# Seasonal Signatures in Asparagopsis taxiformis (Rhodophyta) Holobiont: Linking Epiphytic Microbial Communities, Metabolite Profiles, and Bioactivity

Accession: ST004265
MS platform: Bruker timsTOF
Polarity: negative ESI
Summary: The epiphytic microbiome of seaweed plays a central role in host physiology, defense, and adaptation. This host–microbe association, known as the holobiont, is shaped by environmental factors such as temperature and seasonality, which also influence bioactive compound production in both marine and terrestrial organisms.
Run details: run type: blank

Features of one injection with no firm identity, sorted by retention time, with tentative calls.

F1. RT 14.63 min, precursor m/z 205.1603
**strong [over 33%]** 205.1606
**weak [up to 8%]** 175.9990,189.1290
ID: The ion is C14H21O-. A better scan would help confirm this.

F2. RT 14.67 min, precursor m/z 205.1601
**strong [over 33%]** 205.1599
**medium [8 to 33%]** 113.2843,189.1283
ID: Likely formula C14H22O ([M-H]-, ion C14H21O-). A better scan would help confirm this. Estimated probability 0.88.
Candidates for C14H22O [M-H]-, with the chance of each: 2,4-di-tert-Butylphenol, CC(C)(C)c1ccc(O)c(C(C)(C)C)c1 (8%); 2,5-Di-tert-butylphenol, CC(C)(C)c1ccc(C(C)(C)C)c(O)c1 (4%); 2,6-Di-tert-butylphenol, CC(C)(C)c1cccc(C(C)(C)C)c1O (3%); not listed (85%)
Peaks: m/z 189.1283 C13H17O-; m/z 205.1599 C14H21O- precursor

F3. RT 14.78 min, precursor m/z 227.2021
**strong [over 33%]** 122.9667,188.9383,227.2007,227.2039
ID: Tentative composition C14H27O2-.

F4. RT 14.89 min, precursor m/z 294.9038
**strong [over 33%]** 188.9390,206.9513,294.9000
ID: Likely inorganic or metal-containing ion. A better scan would help confirm this. Estimated probability 0.78.

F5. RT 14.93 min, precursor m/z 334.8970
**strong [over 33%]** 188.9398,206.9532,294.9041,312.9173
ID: Likely inorganic or metal-containing ion. Estimated probability 0.80.

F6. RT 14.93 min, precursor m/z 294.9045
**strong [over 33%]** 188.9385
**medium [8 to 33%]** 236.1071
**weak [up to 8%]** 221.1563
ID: Likely inorganic or metal-containing ion. A better scan would help confirm this. Estimated probability 0.78.

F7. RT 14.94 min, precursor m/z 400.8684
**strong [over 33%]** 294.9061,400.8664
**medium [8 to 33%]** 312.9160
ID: Likely inorganic or metal-containing ion. A better scan would help confirm this. Estimated probability 0.78.

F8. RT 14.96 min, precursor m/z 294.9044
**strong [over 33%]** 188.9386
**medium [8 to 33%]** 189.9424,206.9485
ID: Likely inorganic or metal-containing ion. A better scan would help confirm this. Estimated probability 0.78.

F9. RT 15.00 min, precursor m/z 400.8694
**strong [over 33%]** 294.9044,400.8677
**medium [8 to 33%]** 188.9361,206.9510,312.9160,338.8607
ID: Likely inorganic or metal-containing ion. Estimated probability 0.80.
